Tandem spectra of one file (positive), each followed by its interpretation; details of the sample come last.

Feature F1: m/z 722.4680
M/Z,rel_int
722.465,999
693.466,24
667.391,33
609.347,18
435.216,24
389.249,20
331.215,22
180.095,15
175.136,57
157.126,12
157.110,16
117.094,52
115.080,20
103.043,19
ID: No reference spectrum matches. No formula scored well. RT = 7.8 min

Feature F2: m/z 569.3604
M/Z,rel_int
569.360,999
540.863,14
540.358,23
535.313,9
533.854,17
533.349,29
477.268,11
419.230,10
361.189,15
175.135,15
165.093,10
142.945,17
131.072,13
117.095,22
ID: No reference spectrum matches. No formula scored well. RT = 7.3 min

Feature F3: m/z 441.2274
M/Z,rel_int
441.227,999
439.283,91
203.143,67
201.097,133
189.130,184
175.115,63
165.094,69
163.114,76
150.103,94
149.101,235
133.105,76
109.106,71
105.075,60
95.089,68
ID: The ion is C24H34NaO6+. This scan alone may not settle the call. RT = 6.9 min

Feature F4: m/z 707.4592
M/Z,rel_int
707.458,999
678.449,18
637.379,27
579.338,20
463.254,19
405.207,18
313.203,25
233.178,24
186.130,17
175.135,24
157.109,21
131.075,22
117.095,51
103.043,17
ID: Best ion formula, uncertain: C34H68NaO13+. This scan alone may not settle the call. RT = 8.1 min

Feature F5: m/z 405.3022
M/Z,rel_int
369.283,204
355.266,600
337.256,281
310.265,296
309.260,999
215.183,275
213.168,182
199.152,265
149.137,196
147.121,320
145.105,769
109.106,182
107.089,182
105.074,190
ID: The ion is C25H41O4+. This scan alone may not settle the call. Much of the strong signal is not assigned to this ion. RT = 6.6 min

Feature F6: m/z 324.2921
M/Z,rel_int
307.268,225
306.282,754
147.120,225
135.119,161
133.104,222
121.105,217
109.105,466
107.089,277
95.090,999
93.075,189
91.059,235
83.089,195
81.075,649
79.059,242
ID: Best ion formula, uncertain: C20H38NO2+. This scan alone may not settle the call. Much of the strong signal is not assigned to this ion. RT = 7.2 min

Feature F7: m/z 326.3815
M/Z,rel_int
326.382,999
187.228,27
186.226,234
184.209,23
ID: The ion is C22H48N+. This scan alone may not settle the call. RT = 7.5 min

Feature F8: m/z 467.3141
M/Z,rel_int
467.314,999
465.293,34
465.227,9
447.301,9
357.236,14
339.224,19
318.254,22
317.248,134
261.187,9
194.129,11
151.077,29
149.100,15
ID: Best ion formula, uncertain: C28H44NaO4+. This scan alone may not settle the call. (p = 0.74). RT = 7.2 min.
Assigned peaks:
467.314 C28H44NaO4+ precursor
261.187 C17H25O2+
151.077 C9H11O2+

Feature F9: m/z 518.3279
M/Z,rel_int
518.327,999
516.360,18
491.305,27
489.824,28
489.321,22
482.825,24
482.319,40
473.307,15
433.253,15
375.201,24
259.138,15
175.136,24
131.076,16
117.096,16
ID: Best ion formula, uncertain: C26H49NO7P+. This scan alone may not settle the call. RT = 7.0 min

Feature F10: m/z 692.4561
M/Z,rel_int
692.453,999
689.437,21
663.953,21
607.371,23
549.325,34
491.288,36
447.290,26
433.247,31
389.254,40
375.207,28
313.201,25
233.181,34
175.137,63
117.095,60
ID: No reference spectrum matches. No formula scored well. RT = 8.4 min

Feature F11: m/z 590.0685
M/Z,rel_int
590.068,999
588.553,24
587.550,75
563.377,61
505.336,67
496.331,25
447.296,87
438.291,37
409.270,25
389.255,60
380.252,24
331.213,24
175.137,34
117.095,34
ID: Likely inorganic or metal-containing ion. This scan alone may not settle the call. (p = 0.78). RT = 10.0 min

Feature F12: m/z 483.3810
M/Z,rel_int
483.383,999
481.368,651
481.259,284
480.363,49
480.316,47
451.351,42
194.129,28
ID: Best ion formula, uncertain: C30H52NaO3+. This scan alone may not settle the call. RT = 8.1 min

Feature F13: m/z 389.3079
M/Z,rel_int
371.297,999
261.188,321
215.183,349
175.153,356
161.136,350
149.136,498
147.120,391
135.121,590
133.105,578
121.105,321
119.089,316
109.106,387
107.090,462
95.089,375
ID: Best ion formula, uncertain: C25H41O3+. This scan alone may not settle the call. Much of the strong signal is not assigned to this ion. RT = 6.9 min

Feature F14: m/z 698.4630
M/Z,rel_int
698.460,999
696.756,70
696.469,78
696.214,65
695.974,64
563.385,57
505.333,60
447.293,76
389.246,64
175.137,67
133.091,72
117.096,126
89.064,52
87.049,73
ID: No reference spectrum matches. No formula scored well. RT = 9.3 min

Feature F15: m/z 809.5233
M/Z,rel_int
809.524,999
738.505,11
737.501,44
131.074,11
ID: Best ion formula, uncertain: C39H78NaO15+. This ion alone may not settle the call. RT = 6.5 min

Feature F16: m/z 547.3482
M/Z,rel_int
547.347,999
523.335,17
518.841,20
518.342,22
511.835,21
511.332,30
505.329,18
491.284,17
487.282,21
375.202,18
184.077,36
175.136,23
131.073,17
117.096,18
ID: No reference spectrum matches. No formula scored well. Neutral losses: C4H8 to 491.284. RT = 7.3 min

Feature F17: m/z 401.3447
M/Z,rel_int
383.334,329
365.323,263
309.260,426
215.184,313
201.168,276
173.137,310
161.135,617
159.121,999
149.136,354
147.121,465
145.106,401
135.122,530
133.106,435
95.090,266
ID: Best ion formula, uncertain: C27H45O2+. Much of the strong signal is not assigned to this ion. RT = 6.6 min

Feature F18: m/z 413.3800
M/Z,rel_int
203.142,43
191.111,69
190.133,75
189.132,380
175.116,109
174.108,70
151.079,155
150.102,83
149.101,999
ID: Best ion formula, uncertain: C29H49O+. This scan alone may not settle the call. Much of the strong signal is not assigned to this ion. RT = 8.0 min

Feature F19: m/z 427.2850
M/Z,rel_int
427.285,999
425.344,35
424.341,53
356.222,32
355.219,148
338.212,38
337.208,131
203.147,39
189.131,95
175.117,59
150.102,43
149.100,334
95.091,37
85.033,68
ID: Best ion formula, uncertain: C25H40NaO4+. This ion alone may not settle the call. RT = 6.6 min

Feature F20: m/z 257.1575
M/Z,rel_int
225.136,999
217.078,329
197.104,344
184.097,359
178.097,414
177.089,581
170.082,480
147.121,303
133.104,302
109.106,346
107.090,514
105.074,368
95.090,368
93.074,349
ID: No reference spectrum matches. No formula scored well. RT = 6.3 min

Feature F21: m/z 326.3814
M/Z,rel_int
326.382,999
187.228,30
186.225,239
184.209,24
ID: The ion is C22H48N+. This scan alone may not settle the call. RT = 7.5 min

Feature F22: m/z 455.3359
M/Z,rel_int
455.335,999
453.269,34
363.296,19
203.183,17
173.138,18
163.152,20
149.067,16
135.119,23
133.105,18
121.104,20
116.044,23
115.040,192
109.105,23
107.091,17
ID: Best ion formula, uncertain: C24H48NaO6+. (p = 0.64). RT = 7.3 min.
Assigned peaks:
455.335 C24H48NaO6+ precursor
115.040 C5H7O3+

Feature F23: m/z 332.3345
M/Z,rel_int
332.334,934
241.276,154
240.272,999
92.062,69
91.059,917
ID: The ion is C23H42N+. This scan alone may not settle the call. Much of the strong signal is not assigned to this ion. RT = 7.0 min

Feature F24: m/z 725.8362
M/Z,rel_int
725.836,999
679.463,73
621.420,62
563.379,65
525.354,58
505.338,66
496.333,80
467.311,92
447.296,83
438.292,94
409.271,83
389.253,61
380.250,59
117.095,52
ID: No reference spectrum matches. No formula scored well. RT = 11.6 min

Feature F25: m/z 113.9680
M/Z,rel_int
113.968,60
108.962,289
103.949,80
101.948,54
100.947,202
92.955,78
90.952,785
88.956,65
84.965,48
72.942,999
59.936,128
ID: Likely inorganic or metal-containing ion. (p = 0.80). RT = 12.5 min

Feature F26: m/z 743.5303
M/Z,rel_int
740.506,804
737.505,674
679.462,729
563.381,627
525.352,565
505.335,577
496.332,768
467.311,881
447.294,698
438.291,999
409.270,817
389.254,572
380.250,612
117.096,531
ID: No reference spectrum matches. No formula scored well. RT = 11.9 min

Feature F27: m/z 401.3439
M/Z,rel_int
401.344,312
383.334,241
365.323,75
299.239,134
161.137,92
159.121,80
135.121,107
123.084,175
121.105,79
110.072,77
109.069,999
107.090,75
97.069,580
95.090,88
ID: Ion C27H45O2+, likely [M+H]+ of C27H44O2; structure open. Much of the strong signal is not assigned to this ion. RT = 8.2 min

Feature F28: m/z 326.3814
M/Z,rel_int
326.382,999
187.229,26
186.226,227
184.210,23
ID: The ion is C22H48N+. This scan alone may not settle the call. RT = 7.3 min

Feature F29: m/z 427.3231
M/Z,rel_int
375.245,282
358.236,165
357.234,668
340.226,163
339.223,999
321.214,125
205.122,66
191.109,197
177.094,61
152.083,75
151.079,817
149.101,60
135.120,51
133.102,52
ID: Best ion formula, uncertain: C28H43O3+. Much of the strong signal is not assigned to this ion. RT = 7.2 min

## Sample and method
Source: Mus musculus
MS platform: impact
Preparation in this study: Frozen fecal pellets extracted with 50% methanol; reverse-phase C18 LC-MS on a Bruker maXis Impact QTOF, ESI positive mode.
Treatment: Trypanosoma cruzi infection (CL+Luc)
Extract: 50% methanol
Material: feces
Latitude and longitude as deposited: 32.84 N, 117.26 W
Health: Chagas disease (infected)
Time: day 21 post-infection
Infection phase: post
Method: LC-MS C18 positive ESI, maXis Impact
Keywords: Chagas, fecal, Trypanosoma cruzi
